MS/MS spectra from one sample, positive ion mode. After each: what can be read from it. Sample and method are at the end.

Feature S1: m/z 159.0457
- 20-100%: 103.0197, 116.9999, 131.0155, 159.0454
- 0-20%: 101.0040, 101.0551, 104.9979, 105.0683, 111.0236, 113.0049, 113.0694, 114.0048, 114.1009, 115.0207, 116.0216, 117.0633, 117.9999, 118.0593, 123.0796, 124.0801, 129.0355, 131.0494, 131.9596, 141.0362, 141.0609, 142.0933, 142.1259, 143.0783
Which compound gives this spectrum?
Neutral losses: H2O to 141.0362, C2H4 to 131.0155, C3H6 to 116.9999, C2H6O to 113.0049. No confident formula. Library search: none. Eluted at 7.1 min. CE 10.

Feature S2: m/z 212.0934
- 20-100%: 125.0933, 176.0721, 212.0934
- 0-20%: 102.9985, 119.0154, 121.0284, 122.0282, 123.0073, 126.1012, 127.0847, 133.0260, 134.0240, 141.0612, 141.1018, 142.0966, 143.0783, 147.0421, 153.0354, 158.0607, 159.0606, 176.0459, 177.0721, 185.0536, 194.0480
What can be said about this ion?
Neutral losses: 2 H2O to 176.0721. By mass alone: 126.1012 C6H12N3+. Candidate ion formulas, none certain: C7H18NO4S+ (20% of fragment height). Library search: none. Eluted at 7.1 min. CE 14.5.

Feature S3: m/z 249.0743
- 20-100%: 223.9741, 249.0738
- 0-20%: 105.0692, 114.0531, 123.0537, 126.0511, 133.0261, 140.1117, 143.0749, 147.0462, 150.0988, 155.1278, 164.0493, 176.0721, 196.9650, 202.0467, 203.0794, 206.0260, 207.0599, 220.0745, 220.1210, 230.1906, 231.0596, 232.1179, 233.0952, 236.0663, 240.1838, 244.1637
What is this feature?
By mass alone: 123.0537 C6H7N2O+. No confident formula. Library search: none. Eluted at 7.1 min. CE 17.

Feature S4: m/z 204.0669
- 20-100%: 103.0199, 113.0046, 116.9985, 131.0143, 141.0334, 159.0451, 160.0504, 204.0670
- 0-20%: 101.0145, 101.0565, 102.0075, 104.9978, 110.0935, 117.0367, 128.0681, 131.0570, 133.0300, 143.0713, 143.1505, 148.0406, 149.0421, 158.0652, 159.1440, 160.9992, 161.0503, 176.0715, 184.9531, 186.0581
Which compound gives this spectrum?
Neutral losses: CH3NO to 159.0451, C3H9NO2 to 113.0046. No confident formula. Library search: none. Eluted at 7.1 min. CE 14.

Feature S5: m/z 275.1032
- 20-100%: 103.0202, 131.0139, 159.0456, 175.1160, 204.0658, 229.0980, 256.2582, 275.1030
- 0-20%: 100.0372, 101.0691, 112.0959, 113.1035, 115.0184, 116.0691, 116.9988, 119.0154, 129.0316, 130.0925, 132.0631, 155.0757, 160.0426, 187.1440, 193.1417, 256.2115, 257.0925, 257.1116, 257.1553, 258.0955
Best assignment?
Neutral losses: H2O to 257.0925, CH2O2 to 229.0980. By mass alone: 116.0691 C5H10NO2+. No confident formula. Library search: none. Eluted at 7.1 min. CE 20.

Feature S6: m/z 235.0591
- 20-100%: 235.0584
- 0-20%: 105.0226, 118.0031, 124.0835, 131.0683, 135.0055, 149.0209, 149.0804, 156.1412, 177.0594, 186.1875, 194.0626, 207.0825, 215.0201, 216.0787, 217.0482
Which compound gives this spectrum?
Neutral losses: H2O to 217.0482. No confident formula. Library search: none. Eluted at 7.2 min. CE 16.

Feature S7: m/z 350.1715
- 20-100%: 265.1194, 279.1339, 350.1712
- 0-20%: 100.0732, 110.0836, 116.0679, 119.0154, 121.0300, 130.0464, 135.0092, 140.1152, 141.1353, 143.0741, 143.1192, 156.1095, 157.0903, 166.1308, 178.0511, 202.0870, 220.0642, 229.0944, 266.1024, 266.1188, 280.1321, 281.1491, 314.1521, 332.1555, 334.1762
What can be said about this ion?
Candidate ion formulas, none certain: C14H28N3O5S+ (55% of fragment height). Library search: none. Eluted at 7.2 min. CE 26.

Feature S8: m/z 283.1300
- 20-100%: 100.0746 [C5H10NO+], 101.0694 [C4H9N2O+], 102.0536 [C4H8NO2+], 117.1018 [C5H13N2O+], 121.0303 [C4H9O2S+], 135.0092 [C4H7O3S+], 145.0961 [C6H13N2O2+], 176.0704, 202.0883 [C9H16NO2S+ (loss of CH7NO3)], 212.0926 [C7H18NO4S+ (loss of C3H5NO)], 229.0983 [C10H17N2O2S+ (loss of 3 H2O)], 238.1075 [C9H20NO4S+ (loss of CH3NO)], 247.1077, 265.1158, 266.1015
- 0-20%: 112.0752 [C6H10NO+], 118.0826, 124.9968, 127.0860 [C6H11N2O+], 128.0696 [C6H10NO2+], 134.0278, 138.9476, 163.0963, 187.1011, 197.1302, 206.0429, 230.0930, 255.1372
Best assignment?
Ion C10H23N2O5S+, likely [M+H]+ of C10H22N2O5S; structure open. Estimated probability 0.75. Eluted at 7.2 min. CE 20.

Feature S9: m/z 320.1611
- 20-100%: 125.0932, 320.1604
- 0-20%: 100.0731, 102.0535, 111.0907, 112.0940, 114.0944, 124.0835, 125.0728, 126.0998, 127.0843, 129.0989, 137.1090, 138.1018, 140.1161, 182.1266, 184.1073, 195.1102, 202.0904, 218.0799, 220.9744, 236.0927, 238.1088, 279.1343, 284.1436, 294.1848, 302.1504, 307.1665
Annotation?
Neutral losses: H2O to 302.1504. By mass alone: 111.0907 C6H11N2+. Candidate ion formulas, none certain: C13H26N3O4S+ (41% of fragment height). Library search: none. Eluted at 7.2 min. CE 23.

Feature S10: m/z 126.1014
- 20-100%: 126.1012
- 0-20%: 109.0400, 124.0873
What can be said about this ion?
Tentative composition C6H12N3+. May be an in-source fragment. Eluted at 7.3 min. CE 8.

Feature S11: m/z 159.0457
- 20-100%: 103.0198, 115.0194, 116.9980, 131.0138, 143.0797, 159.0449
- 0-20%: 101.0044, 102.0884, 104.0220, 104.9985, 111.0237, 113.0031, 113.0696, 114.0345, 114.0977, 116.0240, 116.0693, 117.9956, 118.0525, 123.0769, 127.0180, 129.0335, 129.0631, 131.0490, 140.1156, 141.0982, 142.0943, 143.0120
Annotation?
Neutral losses: C2H4 to 131.0138, C3H6 to 116.9980, C2H6O to 113.0031. By mass alone: 113.0696 C5H9N2O+. No confident formula. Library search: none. Eluted at 7.3 min. CE 10.

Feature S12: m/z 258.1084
- 20-100%: 104.1057 [C5H14NO+]
- 0-20%: 124.9978 [C2H6O4P+], 166.0587, 184.0706 [C5H15NO4P+ (loss of C3H6O2)], 258.1102 [precursor]
What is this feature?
Ion formula C8H21NO6P+; adduct and structure open. Likely class: Glycerophospholipids. A better scan would help confirm this. Estimated probability 0.97. Eluted at 7.3 min. CE 18.

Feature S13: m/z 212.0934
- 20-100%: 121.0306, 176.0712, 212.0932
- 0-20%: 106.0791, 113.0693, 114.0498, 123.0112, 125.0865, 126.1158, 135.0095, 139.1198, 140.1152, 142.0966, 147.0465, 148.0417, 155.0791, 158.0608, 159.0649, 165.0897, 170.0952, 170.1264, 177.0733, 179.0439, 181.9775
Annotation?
Neutral losses: 2 H2O to 176.0712, C3H9NO2 to 121.0306. By mass alone: 170.0952 C12H12N+. No confident formula. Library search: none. Eluted at 7.3 min. CE 14.5.

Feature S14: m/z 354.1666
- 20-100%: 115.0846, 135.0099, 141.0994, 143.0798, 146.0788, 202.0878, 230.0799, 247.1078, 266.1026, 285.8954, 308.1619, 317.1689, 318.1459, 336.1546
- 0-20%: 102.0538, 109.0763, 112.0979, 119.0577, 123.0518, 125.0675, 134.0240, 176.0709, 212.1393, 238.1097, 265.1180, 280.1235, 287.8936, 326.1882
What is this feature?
Neutral losses: H2O to 336.1546, 2 H2O to 318.1459, CH2O2 to 308.1619. By mass alone: 143.0798 C6H11N2O2+, 102.0538 C4H8NO2+. No confident formula. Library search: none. Eluted at 7.3 min. CE 26.

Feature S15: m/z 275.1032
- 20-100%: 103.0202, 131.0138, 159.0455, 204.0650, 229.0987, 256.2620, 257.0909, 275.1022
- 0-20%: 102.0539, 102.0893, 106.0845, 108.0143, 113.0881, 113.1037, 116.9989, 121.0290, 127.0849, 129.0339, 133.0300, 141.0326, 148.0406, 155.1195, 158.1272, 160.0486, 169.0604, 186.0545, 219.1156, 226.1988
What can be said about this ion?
Neutral losses: CH2O2 to 229.0987. By mass alone: 127.0849 C6H11N2O+, 102.0539 C4H8NO2+. No confident formula. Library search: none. Eluted at 7.3 min. CE 20.

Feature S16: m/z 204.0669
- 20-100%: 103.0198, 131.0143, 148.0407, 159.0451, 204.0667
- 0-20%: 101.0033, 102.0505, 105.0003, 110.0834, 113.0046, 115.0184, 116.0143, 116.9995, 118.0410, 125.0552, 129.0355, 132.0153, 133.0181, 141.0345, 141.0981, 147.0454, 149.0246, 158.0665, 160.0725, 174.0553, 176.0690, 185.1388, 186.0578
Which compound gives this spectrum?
Neutral losses: CH3NO to 159.0451, C2H5NO2 to 129.0355, C3H9NO2 to 113.0046. No confident formula. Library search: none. Eluted at 7.3 min. CE 14.

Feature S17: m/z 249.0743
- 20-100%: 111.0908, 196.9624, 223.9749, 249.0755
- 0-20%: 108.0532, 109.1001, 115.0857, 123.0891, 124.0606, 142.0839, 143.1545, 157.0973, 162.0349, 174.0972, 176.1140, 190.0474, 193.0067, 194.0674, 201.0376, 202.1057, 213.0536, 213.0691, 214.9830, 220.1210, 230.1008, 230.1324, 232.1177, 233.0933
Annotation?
By mass alone: 115.0857 C5H11N2O+, 111.0908 C6H11N2+. No confident formula. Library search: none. Eluted at 7.3 min. CE 17.

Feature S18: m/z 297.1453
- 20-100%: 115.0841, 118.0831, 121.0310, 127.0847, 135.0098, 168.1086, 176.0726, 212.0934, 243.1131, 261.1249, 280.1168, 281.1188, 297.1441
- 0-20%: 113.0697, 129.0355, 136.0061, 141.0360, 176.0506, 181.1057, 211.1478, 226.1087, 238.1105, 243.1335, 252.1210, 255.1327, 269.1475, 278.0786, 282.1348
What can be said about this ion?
Neutral losses: 2 H2O to 261.1249, 3 H2O to 243.1131. Candidate ion formulas, none certain: C11H25N2O5S+ (43% of fragment height). The first would be C11H24N2O5S as [M+H]+. If C11H25N2O5S+: fragments: 261.1249 C11H21N2O3S+, 243.1131 C11H19N2O2S+, 226.1087 C8H20NO4S+, 212.0934 C7H18NO4S+, 181.1057 C7H17O5+, 176.0726 C7H14NO2S+, 141.0360 C7H9OS+, 135.0098 C4H7O3S+, 129.0355 C6H9OS+, 127.0847 C6H11N2O+, 121.0310 C4H9O2S+, 113.0697 C5H9N2O+. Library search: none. Eluted at 7.4 min. CE 21.

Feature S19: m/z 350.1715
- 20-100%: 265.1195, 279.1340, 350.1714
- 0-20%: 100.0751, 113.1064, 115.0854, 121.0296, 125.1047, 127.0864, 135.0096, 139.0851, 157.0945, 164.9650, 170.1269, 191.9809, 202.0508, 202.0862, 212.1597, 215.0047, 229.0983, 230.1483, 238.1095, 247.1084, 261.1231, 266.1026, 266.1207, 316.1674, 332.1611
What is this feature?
Candidate ion formulas, none certain: C14H28N3O5S+ (67% of fragment height). The first would be C14H27N3O5S as [M+H]+. If C14H28N3O5S+: fragment formulas: 332.1611 C14H26N3O4S+, 279.1340 C11H23N2O4S+, 266.1026 C10H20NO5S+, 265.1195 C10H21N2O4S+, 247.1084 C10H19N2O3S+, 230.1483 C10H20N3O3+, 229.0983 C10H17N2O2S+, 202.0508 C8H12NO3S+, 170.1269 C8H16N3O+, 139.0851 C7H11N2O+, 135.0096 C4H7O3S+, 115.0854 C5H11N2O+, 113.1064 C6H13N2+, 100.0751 C5H10NO+. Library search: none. Eluted at 7.4 min. CE 26.

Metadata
Organism: Homo sapiens
Instrument: Agilent 6550 QTOF
Material: follicular fluid
Method: HILIC positive mode
Run details: fertility status: Control; sample source: Follicular fluid
Data set: Dysregulated Follicular Fluid Metabolism in Women with Unexplained Infertility
Repository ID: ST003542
